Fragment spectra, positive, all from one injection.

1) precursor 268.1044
136.060 30 C4H10NO4+
137.048 100
138.050 11
152.062 17
152.999 5
153.050 8
156.154 5
217.051 8
220.966 5
265.000 5
What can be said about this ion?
[M+H]+ of C10H13N5O4; best candidate, uncertain: Adenosine, Nc1ncnc2c1ncn2C1OC(CO)C(O)C1O. Class: Purine nucleosides. Estimated probability 0.62. tR 24 s.
Chance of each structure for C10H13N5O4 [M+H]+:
Adenosine, Nc1ncnc2c1ncn2C1OC(CO)C(O)C1O: 62%
2'-Deoxyguanosine, N=c1nc(O)c2ncn(C3CC(O)C(CO)O3)c2[nH]1: 3%
not listed: 35%

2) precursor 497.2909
107.090 24
109.103 21
119.091 21 C6H15S+
133.104 28 C7H17S+
145.103 48
147.120 32 C8H19S+
159.118 37 C12H15+
161.132 31 C12H17+
173.132 23 C13H17+
199.148 24 C15H19+
213.164 41 C16H21+
215.180 21 C16H23+
231.175 26 C16H23O+
253.196 22 C19H25+
255.213 27
273.223 21
381.311 100
382.315 23
399.326 92 C27H43O2+ (H2O4S lost)
400.327 25
417.336 60 C27H45O3+ (SO3 lost)
418.330 21
What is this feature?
Ion formula C27H45O6S+; adduct and structure open. Estimated probability 1.00. tR 291 s.

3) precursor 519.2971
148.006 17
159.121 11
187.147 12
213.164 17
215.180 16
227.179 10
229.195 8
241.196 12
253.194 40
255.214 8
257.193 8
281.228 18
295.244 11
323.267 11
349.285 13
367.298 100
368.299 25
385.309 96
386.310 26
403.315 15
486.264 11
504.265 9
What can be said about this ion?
Ion formula C26H47O8S+; adduct and structure open. Some main peaks are unassigned, so the spectrum may be mixed. tR 277 s.

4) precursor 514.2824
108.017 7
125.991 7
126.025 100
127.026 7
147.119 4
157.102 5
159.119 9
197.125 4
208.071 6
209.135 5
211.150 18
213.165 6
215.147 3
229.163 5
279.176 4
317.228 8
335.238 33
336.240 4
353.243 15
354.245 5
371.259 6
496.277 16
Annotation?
Ion C26H44NO7S+, likely [M+H]+ of C26H43NO7S; structure open. Some main peaks are unassigned, so the spectrum may be mixed. tR 231 s.

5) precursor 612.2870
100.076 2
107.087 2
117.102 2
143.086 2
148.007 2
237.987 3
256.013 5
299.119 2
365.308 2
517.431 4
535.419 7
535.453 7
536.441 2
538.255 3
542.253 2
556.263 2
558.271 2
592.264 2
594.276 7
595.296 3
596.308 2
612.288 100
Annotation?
Fragments with one fitting formula: 117.102 C5H13N2O+, 107.087 C8H11+. No formula scored well. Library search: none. tR 266 s.

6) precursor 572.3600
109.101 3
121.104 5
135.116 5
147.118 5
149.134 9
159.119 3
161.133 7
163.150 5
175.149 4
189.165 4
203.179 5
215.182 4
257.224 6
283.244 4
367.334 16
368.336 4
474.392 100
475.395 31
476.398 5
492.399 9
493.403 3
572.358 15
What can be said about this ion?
Fragments with one fitting formula: 163.150 C12H19+, 161.133 C12H17+, 149.134 C11H17+. No formula scored well. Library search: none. tR 272 s.

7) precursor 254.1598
98.064 8
99.050 7
120.084 5
125.076 14
136.059 9
148.120 5
163.089 6
167.117 18
192.057 5
194.125 11
195.043 7
195.115 100 C10H15N2O2+ (CH5N3 lost)
196.119 7
254.158 6
Annotation?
[M+H]+ of C11H19N5O2; a weak lead is Verpacamide A, NC(N)=NCCCC1NC(=O)C2CCCN2C1=O or something close to it. This scan alone may not settle the call. Estimated probability 0.57. tR 27 s.
Chance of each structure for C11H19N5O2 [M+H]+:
Verpacamide A, NC(N)=NCCCC1NC(=O)C2CCCN2C1=O: 57%
not listed: 43%

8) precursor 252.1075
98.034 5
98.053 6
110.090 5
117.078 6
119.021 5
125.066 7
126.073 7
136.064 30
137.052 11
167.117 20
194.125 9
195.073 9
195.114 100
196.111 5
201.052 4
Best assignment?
Ion formula C10H14N5O3+; adduct and structure open. This scan alone may not settle the call. Some main peaks are unassigned, so the spectrum may be mixed. tR 26 s.

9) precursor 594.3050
148.006 100 C4H6NO3S+
173.985 10 C5H4NO4S+
204.031 15
236.063 9
391.300 7
409.308 7
415.260 9
502.288 8 C25H44NO7S+ (C4H5NaO lost)
520.310 8
521.307 7 C27H46NaO8+ (C2H3NS lost)
522.275 9
524.282 21
540.276 15
542.293 62
543.295 22
558.277 9
559.303 8
560.226 7
560.298 40
561.305 13
576.279 7
578.316 19
Best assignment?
Ion C29H49NNaO8S+, likely [M+Na]+ of C29H49NO8S; structure open. Class: Steroids and steroid derivatives. This scan alone may not settle the call. Estimated probability 0.84. tR 264 s.

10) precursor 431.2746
95.089 7
105.073 5
107.089 5
109.105 4
119.091 4
133.103 8 C10H13+
145.103 7
147.119 7
157.106 5
159.119 8 C12H15+
161.133 5 C12H17+
187.150 8 C14H19+
199.148 8 C15H19+
201.163 4
213.161 8
217.152 5
231.178 5
247.169 6
337.247 5
355.262 23
373.269 5 C22H38NaO3+ (C2H2O2 lost)
431.274 100 C24H40NaO5+ (precursor)
Which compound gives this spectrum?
Tentative composition C24H40NaO5+. Estimated probability 0.76. tR 286 s.

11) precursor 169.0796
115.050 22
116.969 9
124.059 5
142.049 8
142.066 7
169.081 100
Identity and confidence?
Precursor loses CH3NO to 124.059. No formula scored well. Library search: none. tR 154 s.

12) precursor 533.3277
126.026 16
148.001 12
161.137 13 C9H21S+
185.131 10
196.026 13 C8H6NO5+
196.068 10
199.140 10
208.065 38 C7H14NO4S+
209.127 17
213.161 13 C11H21N2O2+
215.176 10 C11H23N2O2+
225.162 10 C12H21N2O2+
227.151 14
231.178 12 C13H27OS+
251.160 11
337.252 50
415.327 14 C24H47O3S+
462.265 100
463.230 12
463.275 12 C23H43O7S+ (C3H6N2 lost)
480.270 16
518.225 10
Best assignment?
[M+NH4]+ of C26H45NO7S; a weak lead is Taurocholic acid, CC(CCC(=O)NCCS(=O)(=O)O)C1CCC2C3C(O)CC4CC(O)CCC4(C)C3CC(O)C12C or something close to it. Estimated probability 0.56. tR 260 s.

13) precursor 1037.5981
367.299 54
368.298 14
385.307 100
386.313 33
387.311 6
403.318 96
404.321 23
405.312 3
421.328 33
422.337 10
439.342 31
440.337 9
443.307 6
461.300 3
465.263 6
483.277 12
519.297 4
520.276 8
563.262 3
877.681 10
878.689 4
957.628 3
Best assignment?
Ion formula C52H93O16S2+; adduct and structure open. tR 276 s.

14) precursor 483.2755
135.118 14 C10H15+
145.102 18 C11H13+
147.116 18 C11H15+
159.116 18 C12H15+
161.132 15 C12H17+
171.120 20 C10H19S+
173.133 13 C13H17+
187.147 19
201.166 20
213.164 22 C16H21+
215.181 18 C16H23+
227.181 29 C17H23+
241.198 15 C15H29S+
253.195 78 C19H25+
254.204 17
255.213 24
257.192 19 C18H25O+
281.225 38 C21H29+
367.297 100
368.298 27
385.309 89 C26H41O2+ (H2O4S lost)
386.312 20
Which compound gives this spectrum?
Ion C26H43O6S+, likely [M+H-2H2O]+ of C26H46O8S; structure open. Class: Steroids and steroid derivatives. Estimated probability 0.93. tR 275 s.

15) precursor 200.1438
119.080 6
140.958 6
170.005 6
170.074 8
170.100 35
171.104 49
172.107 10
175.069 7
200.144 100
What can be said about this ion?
Ion formula C14H18N+; adduct and structure open. This scan alone may not settle the call. tR 202 s.

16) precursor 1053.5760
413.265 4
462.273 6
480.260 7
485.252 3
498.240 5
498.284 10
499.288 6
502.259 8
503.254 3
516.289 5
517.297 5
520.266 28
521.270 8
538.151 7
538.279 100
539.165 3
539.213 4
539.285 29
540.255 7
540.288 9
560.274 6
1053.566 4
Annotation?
Ion formula C52H90N2NaO14S2+; adduct and structure open. Some main peaks are unassigned, so the spectrum may be mixed. tR 261 s.

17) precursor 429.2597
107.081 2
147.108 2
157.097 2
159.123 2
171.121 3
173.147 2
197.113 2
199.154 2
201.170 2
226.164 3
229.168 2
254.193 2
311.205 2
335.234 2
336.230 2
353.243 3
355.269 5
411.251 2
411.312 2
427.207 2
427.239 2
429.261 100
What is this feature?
Tentative composition C24H38NaO5+. This scan alone may not settle the call. tR 279 s.

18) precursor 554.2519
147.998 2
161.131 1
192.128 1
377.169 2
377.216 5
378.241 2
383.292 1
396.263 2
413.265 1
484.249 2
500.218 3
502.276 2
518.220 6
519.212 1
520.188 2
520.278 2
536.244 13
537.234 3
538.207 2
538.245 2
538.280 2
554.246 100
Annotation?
Tentative composition C29H36N3O8+. This scan alone may not settle the call. tR 258 s.

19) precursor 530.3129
107.091 10
133.106 11 C7H17S+
138.027 16
156.035 100
157.036 13
158.036 14
159.119 13 C9H19S+
175.147 18
177.117 11
201.166 27 C12H25S+
215.181 22 C16H23+
238.081 19
321.260 19
332.143 11
339.268 32 C24H35O+
385.270 11
385.315 17 C23H45O2S+
443.305 39
461.331 10
481.238 16
494.294 43 C27H44NO5S+ (2 H2O lost)
495.294 20
What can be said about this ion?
Ion formula C27H48NO7S+; adduct and structure open. Estimated probability 0.95. tR 275 s.
Chance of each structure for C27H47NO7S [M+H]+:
CC(CCC(=O)NC(CO)CS(=O)(=O)O)C1CCC2C3CCC4CC(O)CCC4(C)C3CC(O)C12C: 15%
not listed: 85%

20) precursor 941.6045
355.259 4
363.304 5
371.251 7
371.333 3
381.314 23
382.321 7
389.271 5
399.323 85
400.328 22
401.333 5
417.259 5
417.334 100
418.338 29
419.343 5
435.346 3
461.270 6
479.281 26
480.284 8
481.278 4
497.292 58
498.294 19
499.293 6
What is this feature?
Tentative composition C51H86N2NaO12+. This ion alone may not settle the call. Estimated probability 0.59. tR 290 s.

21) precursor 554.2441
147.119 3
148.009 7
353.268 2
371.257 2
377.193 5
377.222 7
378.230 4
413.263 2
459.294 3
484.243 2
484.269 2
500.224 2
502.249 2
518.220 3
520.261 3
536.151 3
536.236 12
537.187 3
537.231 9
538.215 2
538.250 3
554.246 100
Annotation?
Precursor loses H2O to 536.236, H2S to 520.261. No formula scored well. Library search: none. tR 259 s.

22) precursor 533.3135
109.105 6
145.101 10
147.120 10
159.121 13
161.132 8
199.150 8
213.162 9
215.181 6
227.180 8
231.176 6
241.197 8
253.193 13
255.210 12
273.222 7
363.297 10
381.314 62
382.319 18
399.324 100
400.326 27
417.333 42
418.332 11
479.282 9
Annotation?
Ion formula C27H49O8S+; adduct and structure open. This scan alone may not settle the call. Some main peaks are unassigned, so the spectrum may be mixed. tR 292 s.

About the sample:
Source given for the study: animalia
MS platform: maXis
Preparation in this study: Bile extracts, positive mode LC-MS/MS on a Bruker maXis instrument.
Method: positive mode LC-MS/MS, maXis
Material: bile
Study: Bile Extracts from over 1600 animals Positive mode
Tags: Bile Acids, Animals, Bile Salts
Accession: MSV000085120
